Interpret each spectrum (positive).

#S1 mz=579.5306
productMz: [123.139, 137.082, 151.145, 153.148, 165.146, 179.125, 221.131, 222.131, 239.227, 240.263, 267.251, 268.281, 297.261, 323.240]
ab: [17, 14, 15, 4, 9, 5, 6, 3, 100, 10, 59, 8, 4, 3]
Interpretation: Ion formula C37H71O4+; adduct and structure open. This scan alone may not settle the call. RT 3480 s.

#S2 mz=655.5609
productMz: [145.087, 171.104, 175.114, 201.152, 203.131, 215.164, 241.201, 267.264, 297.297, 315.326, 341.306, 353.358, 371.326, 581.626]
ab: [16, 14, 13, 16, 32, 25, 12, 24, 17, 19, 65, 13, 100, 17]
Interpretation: Ion formula C43H75O4+; adduct and structure open. This scan alone may not settle the call. RT 3481 s.

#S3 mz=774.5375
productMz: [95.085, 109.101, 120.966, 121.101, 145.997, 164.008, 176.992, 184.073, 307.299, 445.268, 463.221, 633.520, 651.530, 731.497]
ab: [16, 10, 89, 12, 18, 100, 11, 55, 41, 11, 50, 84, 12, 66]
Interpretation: Best ion formula, uncertain: C43H78NNaO7P+. This scan alone may not settle the call. Estimated probability 0.68. RT 3481 s.
Peak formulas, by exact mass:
731.497 = C41H73NaO7P+
633.520 = C41H70NaO3+
463.221 = C23H37NaO6P+
445.268 = C21H43NaO6P+
307.299 = C21H39O+
176.992 = C3H7NaO5P+
164.008 = C2H8NNaO4P+
145.997 = C2H6NNaO3P+
121.101 = C9H13+
109.101 = C8H13+
95.085 = C7H11+

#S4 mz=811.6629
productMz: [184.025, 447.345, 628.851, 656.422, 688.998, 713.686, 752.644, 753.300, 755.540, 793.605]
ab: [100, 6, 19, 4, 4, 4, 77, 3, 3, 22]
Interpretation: Best ion formula, uncertain: C45H93N2NaO6P+. This scan alone may not settle the call. RT 3483 s.

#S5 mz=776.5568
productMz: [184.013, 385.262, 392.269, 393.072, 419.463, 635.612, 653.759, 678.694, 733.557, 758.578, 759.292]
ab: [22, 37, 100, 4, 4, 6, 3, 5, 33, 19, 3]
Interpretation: Best ion formula, uncertain: C45H79NO7P+. This scan alone may not settle the call. Estimated probability 0.70. RT 3484 s.
Peak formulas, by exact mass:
385.262 = C24H35NO3+•

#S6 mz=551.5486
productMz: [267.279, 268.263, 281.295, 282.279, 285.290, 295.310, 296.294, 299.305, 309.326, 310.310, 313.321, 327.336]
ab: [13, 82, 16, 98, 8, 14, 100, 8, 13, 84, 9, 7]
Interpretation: Tentatively N-[2-(hexadecanoylamino)ethyl]heptadecanamide, CCCCCCCCCCCCCCCCC(=O)NCCNC(=O)CCCCCCCCCCCCCCC or a related isomer (C35H70N2O2, [M+H]+). Estimated probability 0.57. RT 3487 s.
Peak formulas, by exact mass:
327.336 = C20H43N2O+
313.321 = C19H41N2O+
310.310 = C20H40NO+
309.326 = C20H41N2+
299.305 = C18H39N2O+
296.294 = C19H38NO+
295.310 = C19H39N2+
285.290 = C17H37N2O+
282.279 = C18H36NO+
281.295 = C18H37N2+
268.263 = C17H34NO+
267.279 = C17H35N2+
Possible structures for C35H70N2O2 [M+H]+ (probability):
N-[2-(hexadecanoylamino)ethyl]heptadecanamide, CCCCCCCCCCCCCCCCC(=O)NCCNC(=O)CCCCCCCCCCCCCCC (0.57)
N-[3-(hexadecanoylamino)propyl]hexadecanamide, CCCCCCCCCCCCCCCC(=O)NCCCNC(=O)CCCCCCCCCCCCCCC (0.08)
none of these (0.35)

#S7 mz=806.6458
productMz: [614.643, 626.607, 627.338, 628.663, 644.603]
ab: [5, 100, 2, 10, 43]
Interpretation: Likely formula C48H87NO8 ([M+H]+, ion C48H88NO8+). This scan alone may not settle the call. Estimated probability 0.88. RT 3491 s.
Peak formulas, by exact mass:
626.607 = C39H80NO4+

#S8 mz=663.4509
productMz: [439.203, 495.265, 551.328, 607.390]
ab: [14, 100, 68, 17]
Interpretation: Likely Tris(2,4-di-tert-butylphenyl)phosphate, CC(C)(C)c1ccc(OP(=O)(Oc2ccc(C(C)(C)C)cc2C(C)(C)C)Oc2ccc(C(C)(C)C)cc2C(C)(C)C)c(C(C)(C)C)c1 (C42H63O4P, [M+H]+). Estimated probability 0.80. RT 3496 s.
Peak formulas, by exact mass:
607.390 = C38H56O4P+
551.328 = C34H48O4P+
495.265 = C30H40O4P+
439.203 = C26H32O4P+
Possible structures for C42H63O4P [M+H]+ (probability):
Tris(2,4-di-tert-butylphenyl)phosphate, CC(C)(C)c1ccc(OP(=O)(Oc2ccc(C(C)(C)C)cc2C(C)(C)C)Oc2ccc(C(C)(C)C)cc2C(C)(C)C)c(C(C)(C)C)c1 (0.80)
tris(3,5-ditert-butylphenyl) phosphate, CC(C)(C)c1cc(OP(=O)(Oc2cc(C(C)(C)C)cc(C(C)(C)C)c2)Oc2cc(C(C)(C)C)cc(C(C)(C)C)c2)cc(C(C)(C)C)c1 (0.04)
none of these (0.16)

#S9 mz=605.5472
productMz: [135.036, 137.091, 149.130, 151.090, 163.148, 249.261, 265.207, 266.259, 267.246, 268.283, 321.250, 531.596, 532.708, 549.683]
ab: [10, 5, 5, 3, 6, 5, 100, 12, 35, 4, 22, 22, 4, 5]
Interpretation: Best ion formula, uncertain: C39H73O4+. RT 3500 s.

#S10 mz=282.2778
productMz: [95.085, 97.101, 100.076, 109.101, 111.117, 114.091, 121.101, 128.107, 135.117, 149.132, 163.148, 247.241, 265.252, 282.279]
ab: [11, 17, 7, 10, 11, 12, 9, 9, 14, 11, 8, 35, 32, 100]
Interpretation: Tentatively the lipid FA 18:1 amide (C18H35NO, [M+H]+). Estimated probability 0.53. RT 3501 s.
Peak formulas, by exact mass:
282.279 = C18H36NO+ precursor
265.252 = C18H33O+
247.241 = C18H31+
149.132 = C11H17+
135.117 = C10H15+
128.107 = C7H14NO+
121.101 = C9H13+
114.091 = C6H12NO+
111.117 = C8H15+
109.101 = C8H13+
100.076 = C5H10NO+
97.101 = C7H13+
95.085 = C7H11+

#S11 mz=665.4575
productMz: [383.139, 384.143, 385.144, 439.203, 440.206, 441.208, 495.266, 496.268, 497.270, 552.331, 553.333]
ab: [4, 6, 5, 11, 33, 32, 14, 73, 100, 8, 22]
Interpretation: Best ion formula, uncertain: C42H64O4P+. The selected precursor is its M+2 isotope peak. RT 3501 s.

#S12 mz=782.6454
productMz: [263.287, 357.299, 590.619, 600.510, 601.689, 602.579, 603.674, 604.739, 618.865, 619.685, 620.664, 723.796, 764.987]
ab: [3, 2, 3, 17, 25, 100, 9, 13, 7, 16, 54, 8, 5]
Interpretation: Best ion formula, uncertain: C46H88NO8+. Some main peaks are unassigned, so the spectrum may be mixed. RT 3504 s.

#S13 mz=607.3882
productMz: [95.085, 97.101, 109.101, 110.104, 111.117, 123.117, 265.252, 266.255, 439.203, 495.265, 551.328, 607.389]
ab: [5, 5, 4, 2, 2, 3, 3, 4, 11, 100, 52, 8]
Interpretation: Likely formula C38H55O4P ([M+H]+, ion C38H56O4P+). Estimated probability 0.81. RT 3509 s.
Peak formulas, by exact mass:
607.389 = C38H56O4P+ precursor
551.328 = C34H48O4P+
495.265 = C30H40O4P+
439.203 = C26H32O4P+
109.101 = C8H13+
97.101 = C7H13+
95.085 = C7H11+
Possible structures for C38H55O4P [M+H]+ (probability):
CC(C)(C)c1ccc(OP(=O)(Oc2ccc(C(C)(C)C)cc2C(C)(C)C)Oc2ccc(C(C)(C)C)cc2C(C)(C)C)cc1 (in silico) (0.15)
(2-tert-butylphenyl) bis(2,4-ditert-butylphenyl) phosphate, CC(C)(C)c1ccc(OP(=O)(Oc2ccccc2C(C)(C)C)Oc2ccc(C(C)(C)C)cc2C(C)(C)C)c(C(C)(C)C)c1 (0.06)
none of these (0.79)

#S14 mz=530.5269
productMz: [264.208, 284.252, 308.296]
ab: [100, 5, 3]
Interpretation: Best ion formula, uncertain: C36H68NO+. Another ion of the same compound would help confirm this. Some main peaks are unassigned, so the spectrum may be mixed. RT 3509 s.

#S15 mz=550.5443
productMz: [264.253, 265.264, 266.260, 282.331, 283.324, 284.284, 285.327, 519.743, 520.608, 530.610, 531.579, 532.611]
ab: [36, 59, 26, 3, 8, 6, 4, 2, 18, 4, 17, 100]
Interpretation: Best ion formula, uncertain: C36H70NO2+. The selected precursor is its M+2 isotope peak. RT 3509 s.

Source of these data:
Source: Mus musculus
Instrument: LTQ Orbitrap Velos
Preparation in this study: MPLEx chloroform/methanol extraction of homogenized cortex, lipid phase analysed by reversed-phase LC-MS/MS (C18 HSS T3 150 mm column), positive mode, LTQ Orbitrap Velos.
Sample: material: brain cortex; strain: C57BL/6J; method: LC-MS/MS lipidomics, positive mode, C18 150 mm; time: 4 days; treatment: wild-type West Nile virus; extract: MPLEx chloroform/methanol, lipid phase
Title: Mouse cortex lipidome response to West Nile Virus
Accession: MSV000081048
